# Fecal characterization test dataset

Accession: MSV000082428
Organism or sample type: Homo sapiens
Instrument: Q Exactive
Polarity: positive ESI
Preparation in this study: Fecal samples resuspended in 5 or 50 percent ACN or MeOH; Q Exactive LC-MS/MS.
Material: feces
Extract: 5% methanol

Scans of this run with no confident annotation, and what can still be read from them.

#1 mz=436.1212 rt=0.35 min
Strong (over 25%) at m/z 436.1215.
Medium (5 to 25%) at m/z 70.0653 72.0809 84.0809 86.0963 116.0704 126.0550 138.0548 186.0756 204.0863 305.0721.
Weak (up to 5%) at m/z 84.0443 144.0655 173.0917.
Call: Formula candidates: C13H27NO13P+ (score 0.68, explains 93%); C18H23NNaO10+ (score 0.25, explains 93%). If C13H27NO13P+: fragment formulas: 204.0863 C8H14NO5+, 186.0756 C8H12NO4+, 144.0655 C6H10NO3+, 138.0548 C7H8NO2+, 126.0550 C6H8NO2+, 116.0704 C5H10NO2+, 86.0963 C5H12N+, 84.0809 C5H10N+, 84.0443 C4H6NO+, 72.0809 C4H10N+, 70.0653 C4H8N+. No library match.

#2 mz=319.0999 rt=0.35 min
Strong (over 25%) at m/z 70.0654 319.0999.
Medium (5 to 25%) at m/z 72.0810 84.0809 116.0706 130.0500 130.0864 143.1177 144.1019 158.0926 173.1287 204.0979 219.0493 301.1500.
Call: By mass alone: 158.0926 C6H12N3O2+, 144.1019 C7H14NO2+, 130.0864 C6H12NO2+, 130.0500 C5H8NO3+, 116.0706 C5H10NO2+, 84.0809 C5H10N+, 72.0810 C4H10N+, 70.0654 C4H8N+. No confident formula. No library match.

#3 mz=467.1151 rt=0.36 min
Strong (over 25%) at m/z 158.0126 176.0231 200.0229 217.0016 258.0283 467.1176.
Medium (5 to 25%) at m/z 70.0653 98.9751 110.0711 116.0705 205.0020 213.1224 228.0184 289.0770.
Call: By mass alone: 116.0705 C5H10NO2+, 110.0711 C5H8N3+, 70.0653 C4H8N+. No confident formula. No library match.

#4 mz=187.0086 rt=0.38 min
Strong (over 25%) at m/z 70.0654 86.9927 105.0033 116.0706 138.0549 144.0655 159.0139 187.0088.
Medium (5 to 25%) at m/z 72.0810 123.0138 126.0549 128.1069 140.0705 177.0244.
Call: Neutral losses: CO to 159.0139. No confident formula. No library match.

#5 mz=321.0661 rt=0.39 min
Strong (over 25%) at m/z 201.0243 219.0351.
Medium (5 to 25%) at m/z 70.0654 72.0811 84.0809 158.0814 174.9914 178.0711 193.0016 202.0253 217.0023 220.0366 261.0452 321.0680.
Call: By mass alone: 84.0809 C5H10N+, 72.0811 C4H10N+, 70.0654 C4H8N+. No confident formula. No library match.

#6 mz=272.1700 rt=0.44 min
Strong (over 25%) at m/z 70.0654 [C4H8N+] 116.0706 [C5H10NO2+] 175.1190 [C6H15N4O2+] 272.1715 [precursor].
Medium (5 to 25%) at m/z 60.0561 72.0810 [C4H10N+] 84.0808 [C5H10N+] 112.0869 [C5H10N3+] 158.0926 [C6H12N3O2+] 171.0765 [C7H11N2O3+] 173.0921 [C7H13N2O3+] 213.1232 [C10H17N2O3+] 254.1603 [C11H20N5O2+] 255.1458 [C11H19N4O3+].
Call: Ion formula probably C11H22N5O3+. This scan alone may not settle the call.
Ranked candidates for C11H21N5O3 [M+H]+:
  NC(N)=NCCCC(N)C(=O)N1CCCC1C(=O)O: 0.14
  Prolylarginine, N=C(N)NCCCC(NC(=O)C1CCCN1)C(=O)O: 0.06
  other: 0.80

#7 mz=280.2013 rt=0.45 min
Strong (over 25%) at m/z 235.1805 [C14H23N2O+] 280.2015 [precursor].
Medium (5 to 25%) at m/z 84.0809 [C5H10N+] 130.0862 [C6H12NO2+] 151.1230 [C9H15N2+] 186.0759 262.1295.
Weak (up to 5%) at m/z 70.0654 [C4H8N+] 72.0809 [C4H10N+] 86.0965 [C5H12N+] 88.0394 [C3H6NO2+] 120.0805 [C8H10N+] 164.1067 [C10H14NO+] 219.1861 [C14H23N2+].
Call: Ion formula probably C15H26N3O2+.

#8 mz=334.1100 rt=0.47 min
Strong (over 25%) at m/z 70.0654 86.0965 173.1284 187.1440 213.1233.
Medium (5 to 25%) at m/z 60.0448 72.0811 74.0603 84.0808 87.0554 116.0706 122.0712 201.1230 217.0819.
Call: By mass alone: 122.0712 C6H8N3+, 116.0706 C5H10NO2+, 87.0554 C3H7N2O+, 86.0965 C5H12N+, 84.0808 C5H10N+, 74.0603 C3H8NO+, 72.0811 C4H10N+, 70.0654 C4H8N+, 60.0448 C2H6NO+. No confident formula. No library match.

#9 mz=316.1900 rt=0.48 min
Strong (over 25%) at m/z 70.0654 [C4H8N+] 121.0284 [C7H5O2+] 217.1184.
Medium (5 to 25%) at m/z 72.0810 [C4H10N+] 84.0808 [C5H10N+] 150.0551 [C8H8NO2+] 151.0390 [C8H7O3+] 167.0338 169.1336 178.0499 [C9H8NO3+] 179.0340 196.0603 197.1284 316.1873 [precursor].
Call: Ion formula probably C19H26NO3+.

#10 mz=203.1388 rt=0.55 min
Strong (over 25%) at m/z 70.0654 [C4H8N+] 86.0964 [C5H12N+] 132.1018 [C6H14NO2+] 156.1383 162.0548.
Medium (5 to 25%) at m/z 84.0445 [C4H6NO+] 116.0341 [C4H6NO3+] 116.0705 [C5H10NO2+] 124.0755 [C7H10NO+] 126.0548 [C6H8NO2+] 138.0548 142.0863 [C7H12NO2+] 157.1313 184.0966.
Call: Likely formula C9H18N2O3 ([M+H]+, ion C9H19N2O3+). Likely class: Carboxylic acids and derivatives.
Ranked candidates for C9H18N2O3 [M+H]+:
  Ala-Leu, CC(C)CC(NC(=O)C(C)N)C(=O)O: 0.06
  2-(3-aminopropanoylamino)-3-methylpentanoic acid, CCC(C)C(NC(=O)CCN)C(=O)O: 0.05
  Ala-Ile, CCC(C)C(NC(=O)C(C)N)C(=O)O: 0.04
  other: 0.85

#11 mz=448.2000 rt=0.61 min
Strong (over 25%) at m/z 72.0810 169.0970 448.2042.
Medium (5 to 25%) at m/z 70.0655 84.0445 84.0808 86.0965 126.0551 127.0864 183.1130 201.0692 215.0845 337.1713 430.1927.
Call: By mass alone: 169.0970 C8H13N2O2+, 127.0864 C6H11N2O+, 126.0551 C6H8NO2+, 86.0965 C5H12N+, 84.0808 C5H10N+, 84.0445 C4H6NO+, 72.0810 C4H10N+, 70.0655 C4H8N+. Formula candidates: C21H30N5O4S+ (score 0.40, explains 96%). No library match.

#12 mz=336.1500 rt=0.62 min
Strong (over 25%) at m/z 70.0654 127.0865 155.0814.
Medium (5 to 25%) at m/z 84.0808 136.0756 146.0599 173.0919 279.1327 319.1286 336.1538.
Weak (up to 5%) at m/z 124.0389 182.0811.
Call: By mass alone: 173.0919 C7H13N2O3+, 155.0814 C7H11N2O2+, 136.0756 C8H10NO+, 127.0865 C6H11N2O+, 84.0808 C5H10N+, 70.0654 C4H8N+. Formula candidates: C11H22N5O7+ (score 0.09, explains 87%). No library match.

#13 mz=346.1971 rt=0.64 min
Strong (over 25%) at m/z 72.0810 [C4H10N+] 86.0965 [C5H12N+] 185.1648 [C10H21N2O+] 213.1596 [C11H21N2O2+].
Medium (5 to 25%) at m/z 70.0654 [C4H8N+] 84.0807 [C5H10N+] 247.1285 [C10H19N2O5+].
Weak (up to 5%) at m/z 55.0547 87.0998 232.1013 249.0848.
Call: [M+H]+ of C15H27N3O6; a weak lead is Leu-Asp-Val, CC(C)CC(N)C(=O)NC(CC(=O)O)C(=O)NC(C(=O)O)C(C)C or something close to it. Likely class: Polypeptides.

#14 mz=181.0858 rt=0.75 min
Strong (over 25%) at m/z 93.0698 [C7H9+] 107.0853 [C8H11+] 121.0644 [C8H9O+] 125.0596 [C7H9O2+] 135.0804 [C9H11O+] 136.0754 137.0594 [C8H9O2+] 138.0910 153.0910 [C9H13O2+] 163.1116 164.0703 181.0845 [precursor].
Medium (5 to 25%) at m/z 91.0541 [C7H7+] 111.0439 [C6H7O2+].
Call: Ion formula C10H13O3+; adduct and structure open.

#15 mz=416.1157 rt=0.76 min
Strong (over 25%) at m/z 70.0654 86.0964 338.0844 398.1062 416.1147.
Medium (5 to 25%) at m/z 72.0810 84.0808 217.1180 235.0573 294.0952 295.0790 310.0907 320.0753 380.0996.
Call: Neutral losses: H2O to 398.1062. By mass alone: 86.0964 C5H12N+, 84.0808 C5H10N+, 72.0810 C4H10N+, 70.0654 C4H8N+. No confident formula. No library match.

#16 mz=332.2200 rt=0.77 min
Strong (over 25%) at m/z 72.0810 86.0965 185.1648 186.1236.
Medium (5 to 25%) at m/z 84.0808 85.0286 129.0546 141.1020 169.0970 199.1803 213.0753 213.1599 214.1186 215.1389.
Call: By mass alone: 141.1020 C7H13N2O+, 129.0546 C6H9O3+, 86.0965 C5H12N+, 85.0286 C4H5O2+, 84.0808 C5H10N+, 72.0810 C4H10N+. No confident formula. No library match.

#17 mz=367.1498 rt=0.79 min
Strong (over 25%) at m/z 70.0654 [C4H8N+] 110.0714 130.0651 [C9H8N+] 144.0806 [C10H10N+] 146.0599 [C9H8NO+] 156.0808 [C11H10N+] 188.0706 [C11H10NO2+] 190.0611 223.1559 [C13H21NO2+•] 229.0971 [C13H13N2O2+] 251.1512 [C14H21NO3+•] 276.1228 [C15H18NO4+] 332.1105 349.1399 [C17H21N2O6+].
Call: [M+H]+ of C17H22N2O7; a weak lead is 1-beta-D-Glucopyranosyl-L-tryptophan, NC(Cc1cn(C2OC(CO)C(O)C(O)C2O)c2ccccc12)C(=O)O or something close to it.
Ranked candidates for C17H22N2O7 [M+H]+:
  1-beta-D-Glucopyranosyl-L-tryptophan, NC(Cc1cn(C2OC(CO)C(O)C(O)C2O)c2ccccc12)C(=O)O: 0.37
  Tryptophan 2-C-mannoside, NC(Cc1c(C2OC(CO)C(O)C(O)C2O)[nH]c2ccccc12)C(=O)O: 0.03
  other: 0.60

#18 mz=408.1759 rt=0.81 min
Strong (over 25%) at m/z 70.0654 [C4H8N+] 136.0758 [C8H10NO+] 181.0970 [C9H13N2O2+] 182.0811 [C9H12NO3+] 209.0920 [C10H13N2O3+].
Medium (5 to 25%) at m/z 84.0445 [C4H6NO+] 84.0810 [C5H10N+] 116.0707 [C5H10NO2+] 120.0808 [C8H10N+] 165.0546 [C9H9O3+] 166.0724 245.1137 [C10H17N2O5+].
Weak (up to 5%) at m/z 199.1080 [C9H15N2O3+] 227.1028 [C10H15N2O4+].
Call: [M+H]+ of C19H25N3O7; a weak lead is Glu-Pro-Tyr, NC(CCC(=O)O)C(=O)N1CCCC1C(=O)NC(Cc1ccc(O)cc1)C(=O)O or something close to it.
Ranked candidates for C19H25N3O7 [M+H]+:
  Glu-Pro-Tyr, NC(CCC(=O)O)C(=O)N1CCCC1C(=O)NC(Cc1ccc(O)cc1)C(=O)O: 0.64
  other: 0.36

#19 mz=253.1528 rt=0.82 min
Strong (over 25%) at m/z 253.1523 [precursor].
Medium (5 to 25%) at m/z 70.0653 [C4H8N+] 110.0712 120.0806 [C8H10N+] 121.0284 [C7H5O2+] 140.0681 [C5H11NNaO2+] 154.0838 [C6H13NNaO2+] 166.0862 [C9H12NO2+].
Weak (up to 5%) at m/z 60.0447 [C2H6NO+] 81.0701 [C6H9+] 84.0807 [C5H10N+] 156.0774 235.1446 236.1272.
Call: Ion formula probably C11H22N2NaO3+.

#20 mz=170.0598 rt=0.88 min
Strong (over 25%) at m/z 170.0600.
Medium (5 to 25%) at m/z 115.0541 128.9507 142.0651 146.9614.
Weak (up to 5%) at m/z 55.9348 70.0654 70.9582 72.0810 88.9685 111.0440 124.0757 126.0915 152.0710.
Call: [M+H-H2O]+ of C11H9NO2; a weak lead is Indoleacrylic acid, O=C(O)C=Cc1c[nH]c2ccccc12 or something close to it.

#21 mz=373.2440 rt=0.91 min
Strong (over 25%) at m/z 84.0808 [C5H10N+] 86.0965 [C5H12N+] 130.0499 [C5H8NO3+] 147.0764 [C5H11N2O3+] 199.1805 [C11H23N2O+].
Medium (5 to 25%) at m/z 70.0655 [C4H8N+] 84.0444 [C4H6NO+] 227.0851 227.1754 [C12H23N2O2+] 260.1609 [C11H22N3O4+] 310.1578.
Weak (up to 5%) at m/z 101.0710.
Call: [M+H]+ of C17H32N4O5; a weak lead is Ile-Ile-Gln, CCC(C)C(N)C(=O)NC(C(=O)NC(CCC(N)=O)C(=O)O)C(C)CC or something close to it. Likely class: Polypeptides.
Ranked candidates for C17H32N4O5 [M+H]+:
  Leu-Leu-Gln, CC(C)CC(N)C(=O)NC(CC(C)C)C(=O)NC(CCC(N)=O)C(=O)O: 0.12
  Ile-Ile-Gln, CCC(C)C(N)C(=O)NC(C(=O)NC(CCC(N)=O)C(=O)O)C(C)CC: 0.09
  Leu-Ile-Gln, CCC(C)C(NC(=O)C(N)CC(C)C)C(=O)NC(CCC(N)=O)C(=O)O: 0.08
  Ile-Leu-Gln, CCC(C)C(N)C(=O)NC(CC(C)C)C(=O)NC(CCC(N)=O)C(=O)O: 0.07
  other: 0.64

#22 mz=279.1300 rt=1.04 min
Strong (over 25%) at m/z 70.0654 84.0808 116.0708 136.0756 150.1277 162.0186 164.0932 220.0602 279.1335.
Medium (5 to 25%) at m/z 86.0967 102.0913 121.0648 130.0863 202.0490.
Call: By mass alone: 164.0932 C7H10N5+, 150.1277 C10H16N+, 136.0756 C8H10NO+, 130.0863 C6H12NO2+, 121.0648 C8H9O+, 116.0708 C5H10NO2+, 102.0913 C5H12NO+, 86.0967 C5H12N+, 84.0808 C5H10N+, 70.0654 C4H8N+. No confident formula. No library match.

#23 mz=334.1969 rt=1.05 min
Strong (over 25%) at m/z 74.0602 [C3H8NO+] 130.0863 [C6H12NO2+] 162.0550 [C9H8NO2+] 175.1078 [C7H15N2O3+] 203.1024 [C8H15N2O4+].
Medium (5 to 25%) at m/z 70.0653 [C4H8N+] 84.0809 [C5H10N+] 86.0966 [C5H12N+] 112.0756 [C6H10NO+] 132.1021 [C6H14NO2+] 157.0971 [C7H13N2O2+] 190.0498 233.1497 [C10H21N2O4+] 272.1605 [C12H22N3O4+].
Call: Likely formula C14H27N3O6 ([M+H]+, ion C14H28N3O6+). This scan alone may not settle the call.
Ranked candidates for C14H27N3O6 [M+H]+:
  Thr-Thr-Leu, CC(C)CC(NC(=O)C(NC(=O)C(N)C(C)O)C(C)O)C(=O)O: 0.12
  Thr-Thr-Ile, CCC(C)C(NC(=O)C(NC(=O)C(N)C(C)O)C(C)O)C(=O)O: 0.09
  other: 0.79

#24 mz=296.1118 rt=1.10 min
Strong (over 25%) at m/z 84.0810 [C5H10N+] 86.0965 [C5H12N+] 132.0809 [C9H10N+] 250.1070 [C13H16NO4+] 296.1111 [precursor].
Medium (5 to 25%) at m/z 69.0701 [C5H9+] 70.0654 [C4H8N+] 72.0813 [C4H10N+] 87.0999 105.0698 [C8H9+] 114.0547 [C5H8NO2+] 126.0548 [C6H8NO2+] 178.0863 [C10H12NO2+] 192.1013 [C11H14NO2+].
Call: Likely formula C14H17NO6 ([M+H]+, ion C14H18NO6+). Likely class: Carboxylic acids and derivatives.

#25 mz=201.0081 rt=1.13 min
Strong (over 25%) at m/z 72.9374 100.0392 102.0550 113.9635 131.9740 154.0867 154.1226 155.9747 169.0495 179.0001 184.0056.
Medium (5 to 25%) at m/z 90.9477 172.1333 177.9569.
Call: Probably not a sample metabolite as such: iron adduct ion, FeC6H11NO3+.

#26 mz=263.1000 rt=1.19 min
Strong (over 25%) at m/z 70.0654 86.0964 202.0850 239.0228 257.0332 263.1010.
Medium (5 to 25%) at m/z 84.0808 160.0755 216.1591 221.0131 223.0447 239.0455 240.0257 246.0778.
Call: By mass alone: 86.0964 C5H12N+, 84.0808 C5H10N+, 70.0654 C4H8N+. No confident formula. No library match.

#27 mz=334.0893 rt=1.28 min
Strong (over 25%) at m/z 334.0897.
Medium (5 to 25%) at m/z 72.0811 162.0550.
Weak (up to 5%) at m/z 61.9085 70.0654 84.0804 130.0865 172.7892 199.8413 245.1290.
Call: Formula candidates: C14H17NNaO7+ (score 0.51, explains 67%); C20H16NO2S+ (score 0.24, explains 67%); C9H21NO10P+ (score 0.12, explains 67%). If right, neutral C14H17NO7, [M+Na]+. If C14H17NNaO7+: assigned ions: 162.0550 C9H8NO2+, 130.0865 C6H12NO2+, 84.0804 C5H10N+, 72.0811 C4H10N+, 70.0654 C4H8N+. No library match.

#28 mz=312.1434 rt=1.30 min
Strong (over 25%) at m/z 101.0597 [C5H9O2+] 118.0862 [C5H12NO2+] 165.0547 [C9H9O3+] 195.0650 [C10H11O4+].
Medium (5 to 25%) at m/z 100.0757 [C5H10NO+] 162.0551 [C9H8NO2+].
Weak (up to 5%) at m/z 123.0440 149.0599.
Call: Ion formula probably C15H22NO6+.

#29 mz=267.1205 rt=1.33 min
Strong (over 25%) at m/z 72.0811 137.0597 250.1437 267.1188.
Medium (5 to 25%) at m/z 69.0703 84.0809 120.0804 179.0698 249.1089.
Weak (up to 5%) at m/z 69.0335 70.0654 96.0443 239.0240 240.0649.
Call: By mass alone: 120.0804 C8H10N+, 96.0443 C5H6NO+, 84.0809 C5H10N+, 72.0811 C4H10N+, 70.0654 C4H8N+, 69.0703 C5H9+, 69.0335 C4H5O+. No confident formula. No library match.
